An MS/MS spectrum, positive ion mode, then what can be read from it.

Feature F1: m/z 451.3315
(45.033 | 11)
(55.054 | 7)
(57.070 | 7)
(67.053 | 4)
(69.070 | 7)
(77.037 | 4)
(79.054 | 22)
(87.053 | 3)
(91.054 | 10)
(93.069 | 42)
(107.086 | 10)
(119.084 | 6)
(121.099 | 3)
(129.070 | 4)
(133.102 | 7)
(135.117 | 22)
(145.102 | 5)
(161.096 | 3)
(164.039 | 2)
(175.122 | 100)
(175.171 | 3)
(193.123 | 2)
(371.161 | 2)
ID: Tentative composition C29H43N2O2+. A better scan would help confirm this. Retention time: 588 s.
Peak formulas, by exact mass: 45.033: C2H5O+; 55.054: C4H7+; 57.070: C4H9+; 67.053: C5H7+; 69.070: C5H9+; 79.054: C6H7+; 91.054: C7H7+; 93.069: C7H9+; 107.086: C8H11+; 119.084: C9H11+; 135.117: C10H15+; 145.102: C11H13+; 175.122: C11H15N2+
Candidates for C29H42N2O2 [M+H]+, with the chance of each: CC1(C2CCC3(C)C2CCC2C4(C)Cc5nccnc5C(C)(C)C4CCC23C)CCC(=O)O1: 8%; COC1CCN(c2ccc(NC(=O)CCc3cc(C(C)(C)C)cc(C(C)(C)C)c3)cc2)CC1: 3%; not listed: 89%

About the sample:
Sample origin: Aspergillus section Flavi
Acquired on: Agilent Quadrupole Time-of-Flight LC/MS
Study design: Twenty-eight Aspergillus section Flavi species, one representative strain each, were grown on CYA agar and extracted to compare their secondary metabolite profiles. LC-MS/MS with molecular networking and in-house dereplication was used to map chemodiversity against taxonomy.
Run details: extract: isopropanol:ethyl acetate (1:3) with 1% formic acid; medium: Czapek yeast agar (CYA); time: 7 days; material: agar culture plugs
Study: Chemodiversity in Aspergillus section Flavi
